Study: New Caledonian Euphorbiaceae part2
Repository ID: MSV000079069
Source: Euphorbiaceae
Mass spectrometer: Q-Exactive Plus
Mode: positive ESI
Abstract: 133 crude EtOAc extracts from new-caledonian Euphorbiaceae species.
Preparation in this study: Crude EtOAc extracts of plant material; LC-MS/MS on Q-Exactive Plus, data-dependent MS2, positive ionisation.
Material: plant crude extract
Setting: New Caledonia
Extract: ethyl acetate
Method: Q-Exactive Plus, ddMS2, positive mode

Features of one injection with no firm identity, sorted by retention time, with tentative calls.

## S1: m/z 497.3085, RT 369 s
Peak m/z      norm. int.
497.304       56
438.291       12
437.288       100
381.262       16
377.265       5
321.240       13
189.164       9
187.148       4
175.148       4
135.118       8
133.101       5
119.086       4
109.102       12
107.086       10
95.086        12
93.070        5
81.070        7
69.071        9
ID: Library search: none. No confident formula. Small ions: 109.102 C8H13+, 107.086 C8H11+, 95.086 C7H11+, 81.070 C6H9+, 69.071 C5H9+.

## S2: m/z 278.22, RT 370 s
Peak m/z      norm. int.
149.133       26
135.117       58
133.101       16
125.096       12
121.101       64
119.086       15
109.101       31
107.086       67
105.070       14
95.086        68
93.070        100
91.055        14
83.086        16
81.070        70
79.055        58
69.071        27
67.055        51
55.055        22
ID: Best ion formula, uncertain: C18H29O2+. The selected precursor is its M+1 isotope peak. Estimated probability 0.88.

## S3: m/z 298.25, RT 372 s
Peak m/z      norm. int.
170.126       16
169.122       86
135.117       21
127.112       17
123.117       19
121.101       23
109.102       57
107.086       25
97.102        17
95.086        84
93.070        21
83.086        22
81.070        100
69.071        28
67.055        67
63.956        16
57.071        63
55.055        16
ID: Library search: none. No confident formula. Small ions: 109.102 C8H13+, 107.086 C8H11+, 97.102 C7H13+, 95.086 C7H11+, 93.070 C7H9+, 83.086 C6H11+, 81.070 C6H9+, 69.071 C5H9+, 67.055 C5H7+, 57.071 C4H9+, 55.055 C4H7+.

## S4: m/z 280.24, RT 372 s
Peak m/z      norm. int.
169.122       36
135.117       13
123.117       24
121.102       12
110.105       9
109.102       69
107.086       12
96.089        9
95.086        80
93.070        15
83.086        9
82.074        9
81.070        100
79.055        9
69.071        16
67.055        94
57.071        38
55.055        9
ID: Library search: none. No confident formula. Small ions: 109.102 C8H13+, 107.086 C8H11+, 95.086 C7H11+, 93.070 C7H9+, 83.086 C6H11+, 81.070 C6H9+, 79.055 C6H7+, 69.071 C5H9+, 67.055 C5H7+, 57.071 C4H9+, 55.055 C4H7+.

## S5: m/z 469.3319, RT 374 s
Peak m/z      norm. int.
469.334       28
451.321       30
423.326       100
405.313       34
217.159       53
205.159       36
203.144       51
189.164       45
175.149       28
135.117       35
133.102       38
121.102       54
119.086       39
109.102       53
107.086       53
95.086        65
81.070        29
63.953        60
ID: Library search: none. No confident formula. Small ions: 119.086 C9H11+, 109.102 C8H13+, 107.086 C8H11+, 95.086 C7H11+, 81.070 C6H9+.

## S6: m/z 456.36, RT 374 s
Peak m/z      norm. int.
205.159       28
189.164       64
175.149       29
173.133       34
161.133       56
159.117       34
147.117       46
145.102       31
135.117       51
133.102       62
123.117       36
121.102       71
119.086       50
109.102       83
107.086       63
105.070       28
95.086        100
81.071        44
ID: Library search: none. No confident formula. Small ions: 173.133 C13H17+, 161.133 C12H17+, 159.117 C12H15+, 145.102 C11H13+, 119.086 C9H11+, 109.102 C8H13+, 107.086 C8H11+, 105.070 C8H9+, 95.086 C7H11+, 81.071 C6H9+.

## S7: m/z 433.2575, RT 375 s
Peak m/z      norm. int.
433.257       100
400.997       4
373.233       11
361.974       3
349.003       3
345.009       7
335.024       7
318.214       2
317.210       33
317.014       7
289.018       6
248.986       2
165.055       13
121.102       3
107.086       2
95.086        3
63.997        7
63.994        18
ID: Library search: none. No confident formula. Small ions: 107.086 C8H11+, 95.086 C7H11+.

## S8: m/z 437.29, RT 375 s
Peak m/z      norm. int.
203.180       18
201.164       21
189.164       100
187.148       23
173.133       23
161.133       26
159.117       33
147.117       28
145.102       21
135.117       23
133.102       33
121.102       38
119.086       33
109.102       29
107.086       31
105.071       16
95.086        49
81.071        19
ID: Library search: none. No confident formula. Small ions: 173.133 C13H17+, 161.133 C12H17+, 159.117 C12H15+, 145.102 C11H13+, 119.086 C9H11+, 109.102 C8H13+, 107.086 C8H11+, 105.071 C8H9+, 95.086 C7H11+, 81.071 C6H9+.

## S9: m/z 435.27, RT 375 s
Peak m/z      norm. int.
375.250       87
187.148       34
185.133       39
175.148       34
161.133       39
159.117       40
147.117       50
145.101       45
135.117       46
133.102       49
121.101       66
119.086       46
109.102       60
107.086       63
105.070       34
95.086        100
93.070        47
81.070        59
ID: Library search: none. No confident formula. Small ions: 161.133 C12H17+, 159.117 C12H15+, 145.101 C11H13+, 119.086 C9H11+, 109.102 C8H13+, 107.086 C8H11+, 105.070 C8H9+, 95.086 C7H11+, 93.070 C7H9+, 81.070 C6H9+.

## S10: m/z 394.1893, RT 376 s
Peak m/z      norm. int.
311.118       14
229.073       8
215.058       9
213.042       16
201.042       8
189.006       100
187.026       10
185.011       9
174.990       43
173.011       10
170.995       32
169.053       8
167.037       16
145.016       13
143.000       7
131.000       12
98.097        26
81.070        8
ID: Likely metal adduct ion. Estimated probability 0.60.

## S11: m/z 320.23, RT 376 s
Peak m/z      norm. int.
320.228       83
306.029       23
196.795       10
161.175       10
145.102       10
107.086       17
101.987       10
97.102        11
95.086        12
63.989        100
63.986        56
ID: Best ion formula, uncertain: C20H31O3+. The selected precursor is its M+1 isotope peak.

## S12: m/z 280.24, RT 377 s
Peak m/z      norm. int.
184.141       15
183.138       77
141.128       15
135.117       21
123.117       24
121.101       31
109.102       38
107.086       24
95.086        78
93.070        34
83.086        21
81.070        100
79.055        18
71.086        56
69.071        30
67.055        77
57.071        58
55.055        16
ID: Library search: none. No confident formula. Small ions: 109.102 C8H13+, 107.086 C8H11+, 95.086 C7H11+, 93.070 C7H9+, 83.086 C6H11+, 81.070 C6H9+, 79.055 C6H7+, 71.086 C5H11+, 69.071 C5H9+, 67.055 C5H7+, 57.071 C4H9+, 55.055 C4H7+.

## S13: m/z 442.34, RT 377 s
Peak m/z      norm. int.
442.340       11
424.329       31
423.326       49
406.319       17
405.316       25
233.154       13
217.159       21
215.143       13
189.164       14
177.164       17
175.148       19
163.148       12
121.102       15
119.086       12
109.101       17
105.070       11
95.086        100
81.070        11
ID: Best ion formula, uncertain: C29H45O3+. The selected precursor is its M+1 isotope peak. Estimated probability 0.71.

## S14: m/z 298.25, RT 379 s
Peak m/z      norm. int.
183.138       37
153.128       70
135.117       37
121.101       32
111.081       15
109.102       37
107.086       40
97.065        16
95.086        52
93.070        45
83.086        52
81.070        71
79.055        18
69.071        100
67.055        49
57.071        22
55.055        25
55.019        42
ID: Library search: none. No confident formula. Small ions: 111.081 C7H11O+, 109.102 C8H13+, 107.086 C8H11+, 97.065 C6H9O+, 95.086 C7H11+, 93.070 C7H9+, 83.086 C6H11+, 81.070 C6H9+, 79.055 C6H7+, 69.071 C5H9+, 67.055 C5H7+, 57.071 C4H9+, 55.055 C4H7+, 55.019 C3H3O+.

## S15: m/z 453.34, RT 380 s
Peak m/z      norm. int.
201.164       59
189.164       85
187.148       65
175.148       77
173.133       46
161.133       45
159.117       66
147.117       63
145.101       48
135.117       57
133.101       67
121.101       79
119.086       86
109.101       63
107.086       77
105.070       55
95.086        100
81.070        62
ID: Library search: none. No confident formula. Small ions: 173.133 C13H17+, 161.133 C12H17+, 159.117 C12H15+, 145.101 C11H13+, 119.086 C9H11+, 109.101 C8H13+, 107.086 C8H11+, 105.070 C8H9+, 95.086 C7H11+, 81.070 C6H9+.
